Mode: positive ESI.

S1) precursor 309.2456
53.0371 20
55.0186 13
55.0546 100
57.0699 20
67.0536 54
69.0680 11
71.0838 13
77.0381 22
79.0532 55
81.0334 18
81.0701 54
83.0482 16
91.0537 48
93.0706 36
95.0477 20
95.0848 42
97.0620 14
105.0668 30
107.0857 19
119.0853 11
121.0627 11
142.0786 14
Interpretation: Fragments with one fitting formula: 107.0857 C8H11+, 93.0706 C7H9+, 81.0701 C6H9+, 71.0838 C5H11+, 69.0680 C5H9+, 57.0699 C4H9+, 55.0546 C4H7+, 55.0186 C3H3O+. RT 30.2 min.

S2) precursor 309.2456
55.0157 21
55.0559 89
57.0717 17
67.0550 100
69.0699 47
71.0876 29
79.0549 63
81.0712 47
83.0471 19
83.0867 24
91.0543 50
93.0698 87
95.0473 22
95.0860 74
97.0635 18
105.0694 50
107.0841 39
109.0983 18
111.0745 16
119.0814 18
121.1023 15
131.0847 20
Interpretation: Fragments with one fitting formula: 105.0694 C8H9+, 95.0860 C7H11+, 93.0698 C7H9+, 91.0543 C7H7+, 83.0867 C6H11+, 79.0549 C6H7+, 69.0699 C5H9+, 67.0550 C5H7+. RT 30.2 min.

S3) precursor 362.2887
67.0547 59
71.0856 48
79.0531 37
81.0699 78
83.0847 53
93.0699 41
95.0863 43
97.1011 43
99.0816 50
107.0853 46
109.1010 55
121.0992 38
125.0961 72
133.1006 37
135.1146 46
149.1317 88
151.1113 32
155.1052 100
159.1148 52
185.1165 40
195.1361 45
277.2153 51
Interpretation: Likely the lipid FA 19:1;O3 (C19H36O5, [M+NH4]+). RT 30.4 min.
Peak formulas, by exact mass: 67.0547 = C5H7+; 71.0856 = C5H11+; 79.0531 = C6H7+; 81.0699 = C6H9+; 83.0847 = C6H11+; 93.0699 = C7H9+; 95.0863 = C7H11+; 97.1011 = C7H13+; 107.0853 = C8H11+; 109.1010 = C8H13+; 125.0961 = C8H13O+; 149.1317 = C11H17+; 151.1113 = C10H15O+; 155.1052 = C9H15O2+; 159.1148 = C12H15+; 185.1165 = C10H17O3+ (C9H23NO2 lost); 195.1361 = C12H19O2+ (C7H21NO3 lost); 277.2153 = C18H29O2+ (CH11NO3 lost)

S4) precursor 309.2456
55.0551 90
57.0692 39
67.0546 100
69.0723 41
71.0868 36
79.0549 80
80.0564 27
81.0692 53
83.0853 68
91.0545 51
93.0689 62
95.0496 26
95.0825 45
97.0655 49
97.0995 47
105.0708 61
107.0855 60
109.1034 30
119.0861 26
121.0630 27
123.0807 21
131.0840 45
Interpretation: Fragments with one fitting formula: 107.0855 C8H11+, 97.0995 C7H13+, 97.0655 C6H9O+, 91.0545 C7H7+, 83.0853 C6H11+, 79.0549 C6H7+, 67.0546 C5H7+, 57.0692 C4H9+, 55.0551 C4H7+. RT 30.3 min.

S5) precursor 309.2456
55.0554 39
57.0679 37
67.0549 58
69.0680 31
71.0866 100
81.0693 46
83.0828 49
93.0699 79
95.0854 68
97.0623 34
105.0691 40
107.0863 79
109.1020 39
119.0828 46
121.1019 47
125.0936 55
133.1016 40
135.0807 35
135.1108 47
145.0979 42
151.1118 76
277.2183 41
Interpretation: Precursor loses CH4O to 277.2183. Fragments with one fitting formula: 135.1108 C5H15N2O2+, 109.1020 C8H13+, 107.0863 C8H11+, 95.0854 C7H11+, 93.0699 C7H9+, 71.0866 C5H11+, 69.0680 C5H9+, 67.0549 C5H7+, 55.0554 C4H7+. RT 30.3 min.

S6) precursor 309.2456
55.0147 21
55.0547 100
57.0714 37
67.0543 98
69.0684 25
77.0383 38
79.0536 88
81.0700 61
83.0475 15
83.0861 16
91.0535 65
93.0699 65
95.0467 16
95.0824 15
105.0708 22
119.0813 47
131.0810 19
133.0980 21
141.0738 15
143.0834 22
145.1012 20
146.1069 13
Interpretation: Fragments with one fitting formula: 93.0699 C7H9+, 83.0861 C6H11+, 81.0700 C6H9+, 77.0383 C6H5+, 69.0684 C5H9+, 67.0543 C5H7+, 55.0547 C4H7+. RT 30.3 min.

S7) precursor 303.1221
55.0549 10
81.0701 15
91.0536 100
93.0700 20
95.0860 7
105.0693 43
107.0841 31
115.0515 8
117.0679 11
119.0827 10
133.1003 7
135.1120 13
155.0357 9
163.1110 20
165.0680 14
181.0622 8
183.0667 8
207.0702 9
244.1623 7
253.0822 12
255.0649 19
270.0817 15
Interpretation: Ion formula probably C17H19O5+. RT 30.4 min.
Peak formulas, by exact mass: 55.0549 = C4H7+; 81.0701 = C6H9+; 91.0536 = C7H7+; 93.0700 = C7H9+; 95.0860 = C7H11+; 105.0693 = C8H9+ (C9H10O5 lost); 107.0841 = C8H11+ (C9H8O5 lost); 117.0679 = C9H9+ (C8H10O5 lost); 163.1110 = C11H15O+ (C6H4O4 lost); 165.0680 = C13H9+ (C4H10O5 lost); 181.0622 = C13H9O+ (C4H10O4 lost); 253.0822 = C16H13O3+ (CH6O2 lost); 255.0649 = C15H11O4+ (C2H8O lost)

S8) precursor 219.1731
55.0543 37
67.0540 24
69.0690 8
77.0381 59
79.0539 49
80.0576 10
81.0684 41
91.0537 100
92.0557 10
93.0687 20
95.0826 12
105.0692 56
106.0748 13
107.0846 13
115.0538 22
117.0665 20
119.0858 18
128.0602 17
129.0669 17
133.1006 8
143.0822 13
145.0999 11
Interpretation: Likely formula C15H22O ([M+H]+, ion C15H23O+). Class: Prenol lipids. RT 30.3 min.
Peak formulas, by exact mass: 55.0543 = C4H7+ (C11H16O lost); 67.0540 = C5H7+ (C10H16O lost); 69.0690 = C5H9+ (C10H14O lost); 77.0381 = C6H5+ (C9H18O lost); 79.0539 = C6H7+ (C9H16O lost); 81.0684 = C6H9+ (C9H14O lost); 91.0537 = C7H7+ (C8H16O lost); 93.0687 = C7H9+ (C8H14O lost); 105.0692 = C8H9+ (C7H14O lost); 107.0846 = C8H11+ (C7H12O lost); 115.0538 = C9H7+ (C6H16O lost); 119.0858 = C9H11+ (C6H12O lost)

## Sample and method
Species: Sarcandra hainanensis
Mass spectrometer: 6520B Q-TOF LC/MS
Material: plant extract
Project: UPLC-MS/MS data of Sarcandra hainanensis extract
